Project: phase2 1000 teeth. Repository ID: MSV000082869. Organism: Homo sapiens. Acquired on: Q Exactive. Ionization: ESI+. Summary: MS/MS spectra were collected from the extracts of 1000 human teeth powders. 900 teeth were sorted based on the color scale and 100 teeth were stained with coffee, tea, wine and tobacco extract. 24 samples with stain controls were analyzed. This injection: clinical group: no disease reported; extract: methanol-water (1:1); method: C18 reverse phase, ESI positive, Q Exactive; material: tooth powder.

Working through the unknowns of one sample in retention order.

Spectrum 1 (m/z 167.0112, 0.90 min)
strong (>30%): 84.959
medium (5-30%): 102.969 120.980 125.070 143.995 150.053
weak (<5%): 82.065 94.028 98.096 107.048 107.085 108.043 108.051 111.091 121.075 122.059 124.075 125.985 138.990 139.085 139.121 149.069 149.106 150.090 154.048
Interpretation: Likely inorganic or metal-containing ion.

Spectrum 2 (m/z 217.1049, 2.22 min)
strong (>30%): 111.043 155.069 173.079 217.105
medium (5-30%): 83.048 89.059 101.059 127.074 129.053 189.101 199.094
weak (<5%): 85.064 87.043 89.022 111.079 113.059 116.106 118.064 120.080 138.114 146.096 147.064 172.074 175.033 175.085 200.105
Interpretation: [M+H]+ of C10H16O5; best candidate, uncertain: Lactone G (AA-DEG), O=C1CCCCC(=O)OCCOCCO1.
Structure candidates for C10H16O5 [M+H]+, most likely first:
  Lactone G (AA-DEG), O=C1CCCCC(=O)OCCOCCO1 62%
  not listed 38%
Peak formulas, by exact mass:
  217.105 = precursor
  199.094 = C10H15O4+ loss of H2O
  173.079 = C8H13O4+ loss of C2H4O
  155.069 = C8H11O3+ loss of C2H6O2
  129.053 = C6H9O3+ loss of C4H8O2
  127.074 = C7H11O2+ loss of C3H6O3
  111.043 = C6H7O2+ loss of C4H10O3
  101.059 = C5H9O2+ loss of C5H8O3
  89.059 = C4H9O2+ loss of C6H8O3
  83.048 = C5H7O+ loss of C5H10O4

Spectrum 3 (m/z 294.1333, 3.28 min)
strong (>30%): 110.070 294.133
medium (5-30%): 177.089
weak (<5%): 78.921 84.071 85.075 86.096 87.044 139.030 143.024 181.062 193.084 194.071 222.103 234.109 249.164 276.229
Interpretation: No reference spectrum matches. Formula candidates: C15H21ClN3O+ (70% of fragment height).

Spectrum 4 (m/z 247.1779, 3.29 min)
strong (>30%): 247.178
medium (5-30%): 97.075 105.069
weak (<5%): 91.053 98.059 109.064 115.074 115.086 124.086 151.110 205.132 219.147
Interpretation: Tentative composition C15H23N2O+.
Structure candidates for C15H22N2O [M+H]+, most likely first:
  1-cyclohexyl-3-(2-phenylethyl)urea, O=C(NCCc1ccccc1)NC1CCCCC1 11%
  5-[[1-(4-methylphenyl)propylamino]methyl]pyrrolidin-2-one, CCC(NCC1CCC(=O)N1)c1ccc(C)cc1 4%
  not listed 85%
Peak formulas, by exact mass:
  247.178 = precursor
  219.147 = C13H19N2O+ loss of C2H4
  205.132 = C12H17N2O+ loss of C3H6
  151.110 = C10H15O+ loss of C5H8N2
  115.086 = C5H11N2O+ loss of C10H12
  109.064 = C7H9O+ loss of C8H14N2
  105.069 = C8H9+ loss of C7H14N2O
  98.059 = C5H8NO+ loss of C10H15N
  97.075 = C5H9N2+ loss of C10H14O
  91.053 = C7H7+ loss of C8H16N2O

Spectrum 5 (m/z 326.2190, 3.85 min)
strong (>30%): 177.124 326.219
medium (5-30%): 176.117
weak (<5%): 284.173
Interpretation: Tentative composition C20H28N3O+.
Peak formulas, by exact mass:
  326.219 = precursor
  177.124 = C10H15N3+•
  176.117 = C10H14N3+ loss of C10H14O

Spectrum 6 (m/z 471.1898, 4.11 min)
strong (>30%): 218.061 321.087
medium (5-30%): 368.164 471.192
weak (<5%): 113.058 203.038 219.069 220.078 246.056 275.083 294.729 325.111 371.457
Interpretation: Ion C25H31N2O5S+, likely [M+H]+ of C25H30N2O5S; structure open. Class: Carboxylic acids and derivatives.
Peak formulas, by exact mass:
  471.192 = precursor
  368.164 = C22H26NO2S+ loss of C3H5NO3
  321.087 = C15H17N2O4S+ loss of C10H14O
  246.056 = C13H12NO2S+
  218.061 = C12H12NOS+

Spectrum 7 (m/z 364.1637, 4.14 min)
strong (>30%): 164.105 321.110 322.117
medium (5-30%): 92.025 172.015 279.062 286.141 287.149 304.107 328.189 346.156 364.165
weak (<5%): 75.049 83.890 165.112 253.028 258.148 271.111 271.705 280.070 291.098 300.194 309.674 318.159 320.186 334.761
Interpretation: Ion C20H27ClNO3+, likely [M+H]+ of C20H26ClNO3; structure open.
Peak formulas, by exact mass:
  364.165 = precursor
  346.156 = C20H25ClNO2+ loss of H2O
  328.189 = C20H26NO3+ loss of HCl
  322.117 = C17H21ClNO3+ loss of C3H6
  321.110 = C17H20ClNO3+•
  304.107 = C17H19ClNO2+ loss of C3H8O
  286.141 = C17H20NO3+ loss of C3H7Cl
  172.015 = C7H7ClNO2+ loss of C13H20O
  164.105 = C10H14NO+
  92.025 = C3H7ClN+

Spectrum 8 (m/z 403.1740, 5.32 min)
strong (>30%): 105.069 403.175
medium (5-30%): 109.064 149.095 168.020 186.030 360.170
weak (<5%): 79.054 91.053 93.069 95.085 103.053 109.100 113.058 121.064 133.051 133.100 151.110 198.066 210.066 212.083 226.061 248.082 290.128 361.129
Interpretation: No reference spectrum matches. Formula: undetermined. Precursor loses HNCO to 360.170. Small ions: 133.100 C10H13+, 105.069 C8H9+.

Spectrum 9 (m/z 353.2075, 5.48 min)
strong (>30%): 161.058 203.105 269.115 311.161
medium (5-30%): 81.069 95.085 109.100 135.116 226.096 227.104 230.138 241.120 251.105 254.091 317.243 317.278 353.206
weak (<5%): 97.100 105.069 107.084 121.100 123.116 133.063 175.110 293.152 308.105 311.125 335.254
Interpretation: Tentative composition C23H29O3+.
Peak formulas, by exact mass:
  353.206 = precursor
  311.161 = C20H23O3+ loss of C3H6
  269.115 = C17H17O3+ loss of C6H12
  251.105 = C17H15O2+ loss of C6H14O
  241.120 = C16H17O2+ loss of C7H12O
  227.104 = C15H15O2+ loss of C8H14O
  203.105 = C13H15O2+ loss of C10H14O
  161.058 = C10H9O2+ loss of C13H20O
  135.116 = C10H15+
  121.100 = C9H13+
  109.100 = C8H13+
  107.084 = C8H11+
  95.085 = C7H11+
  81.069 = C6H9+

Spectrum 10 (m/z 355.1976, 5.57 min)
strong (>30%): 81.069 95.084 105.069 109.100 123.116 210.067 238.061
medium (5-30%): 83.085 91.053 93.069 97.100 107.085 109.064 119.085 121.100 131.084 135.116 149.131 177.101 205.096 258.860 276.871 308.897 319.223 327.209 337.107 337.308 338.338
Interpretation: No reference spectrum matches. Formula candidates: C21H27N2O3+ (83% of fragment height). Precursor loses HCl to 319.223. Small ions: 149.131 C11H17+, 135.116 C10H15+, 131.084 C10H11+, 123.116 C9H15+, 121.100 C9H13+, 119.085 C9H11+, 109.100 C8H13+, 107.085 C8H11+, 105.069 C8H9+, 97.100 C7H13+, 95.084 C7H11+, 93.069 C7H9+, 91.053 C7H7+, 83.085 C6H11+, 81.069 C6H9+.

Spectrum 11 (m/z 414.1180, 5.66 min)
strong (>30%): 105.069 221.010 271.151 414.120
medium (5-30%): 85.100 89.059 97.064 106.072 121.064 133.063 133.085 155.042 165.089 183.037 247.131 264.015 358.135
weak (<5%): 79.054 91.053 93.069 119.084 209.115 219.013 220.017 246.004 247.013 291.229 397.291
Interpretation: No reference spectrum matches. Formula candidates: C18H24NO8S+ (85% of fragment height). Small ions: 105.069 C8H9+, 97.064 C6H9O+, 89.059 C4H9O2+, 85.100 C6H13+. Often a marker: 89.059 (polyethylene glycol unit); isomers are possible.

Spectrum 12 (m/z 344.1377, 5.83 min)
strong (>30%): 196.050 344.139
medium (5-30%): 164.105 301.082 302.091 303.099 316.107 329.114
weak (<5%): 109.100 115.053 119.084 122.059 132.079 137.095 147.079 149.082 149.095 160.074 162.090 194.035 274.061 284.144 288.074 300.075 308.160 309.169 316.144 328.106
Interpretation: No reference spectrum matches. Formula candidates: C20H23ClNO2+ (97% of fragment height); C19H23NO3P+ (89% of fragment height). Precursor loses C2H4 to 316.107, C3H6 to 302.091.

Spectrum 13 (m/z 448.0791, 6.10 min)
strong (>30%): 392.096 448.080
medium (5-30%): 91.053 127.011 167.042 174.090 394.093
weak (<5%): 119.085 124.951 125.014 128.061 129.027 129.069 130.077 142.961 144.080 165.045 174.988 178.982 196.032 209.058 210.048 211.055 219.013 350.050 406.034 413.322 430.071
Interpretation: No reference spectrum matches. Formula: undetermined. Small ions: 144.080 C10H10N+, 129.069 C10H9+, 119.085 C9H11+, 91.053 C7H7+. Often a marker: 91.053 (benzyl or tropylium); isomers are possible.

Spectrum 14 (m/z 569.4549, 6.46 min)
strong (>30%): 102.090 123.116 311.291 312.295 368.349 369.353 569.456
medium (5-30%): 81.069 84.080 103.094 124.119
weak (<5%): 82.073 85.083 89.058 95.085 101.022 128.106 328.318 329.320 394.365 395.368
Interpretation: Ion C33H62NO6+, likely [M+H]+ of C33H61NO6; structure open. Class: Fatty Acyls. The selected precursor is its M+1 isotope peak.

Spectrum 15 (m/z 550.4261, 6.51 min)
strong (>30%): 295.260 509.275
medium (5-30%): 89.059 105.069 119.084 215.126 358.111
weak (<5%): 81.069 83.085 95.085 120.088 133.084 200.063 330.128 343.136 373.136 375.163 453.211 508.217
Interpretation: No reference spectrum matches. Formula: undetermined. Small ions: 119.084 C9H11+, 105.069 C8H9+, 89.059 C4H9O2+.

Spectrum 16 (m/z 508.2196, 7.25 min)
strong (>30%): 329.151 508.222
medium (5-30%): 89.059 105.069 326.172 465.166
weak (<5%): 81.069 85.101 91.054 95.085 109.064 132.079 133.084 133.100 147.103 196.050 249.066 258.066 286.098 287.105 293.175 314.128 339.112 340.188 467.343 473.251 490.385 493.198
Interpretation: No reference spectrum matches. Formula: undetermined. Small ions: 105.069 C8H9+, 89.059 C4H9O2+.

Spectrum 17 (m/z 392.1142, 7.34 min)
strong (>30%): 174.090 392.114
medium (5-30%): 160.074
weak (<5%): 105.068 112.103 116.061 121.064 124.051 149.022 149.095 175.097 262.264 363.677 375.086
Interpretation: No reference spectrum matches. Formula candidates: C15H22NO11+ (83% of fragment height). Assuming C15H22NO11+: fragments: 174.090 C11H12NO+, 160.074 C10H10NO+, 149.095 C10H13O+.
